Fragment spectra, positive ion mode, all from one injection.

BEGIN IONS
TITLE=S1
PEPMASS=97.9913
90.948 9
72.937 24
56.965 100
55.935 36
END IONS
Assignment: Reads as inorganic or metal-containing ion. Retention time: 5.9 min.

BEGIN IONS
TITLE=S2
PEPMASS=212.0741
212.074 10 precursor
183.150 5
154.073 7
141.001 25 C6H5O2S+ (C4H9N lost)
105.044 5
104.079 5
98.060 17 C5H8NO+
95.049 52 C6H7O+
86.096 32
77.038 6 C6H5+
71.069 4
70.065 100 C4H8N+
53.039 26 C4H5+
53.003 4
51.023 37 C4H3+
50.016 34 C4H2+•
END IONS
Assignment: Tentatively 1-(benzenesulfonyl)pyrrolidine, O=S(=O)(c1ccccc1)N1CCCC1 or a related isomer (C10H13NO2S, [M+H]+). Likely class: Benzene and substituted derivatives. Retention time: 5.9 min.
Chance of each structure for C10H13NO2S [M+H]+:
  1-(benzenesulfonyl)pyrrolidine, O=S(=O)(c1ccccc1)N1CCCC1, p=0.48
  not listed, p=0.52

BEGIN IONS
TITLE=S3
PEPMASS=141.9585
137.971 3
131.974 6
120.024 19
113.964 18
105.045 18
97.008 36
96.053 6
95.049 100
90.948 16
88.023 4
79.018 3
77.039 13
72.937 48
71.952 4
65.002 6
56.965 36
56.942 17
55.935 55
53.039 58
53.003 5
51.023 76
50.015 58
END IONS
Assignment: Probably not a sample metabolite as such: iron adduct ion, FeC3H4NO2+. Retention time: 5.9 min.

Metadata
Source: Homo sapiens
Acquired on: Q Exactive
Clinical group: first episode psychosis
Material: plasma
Title: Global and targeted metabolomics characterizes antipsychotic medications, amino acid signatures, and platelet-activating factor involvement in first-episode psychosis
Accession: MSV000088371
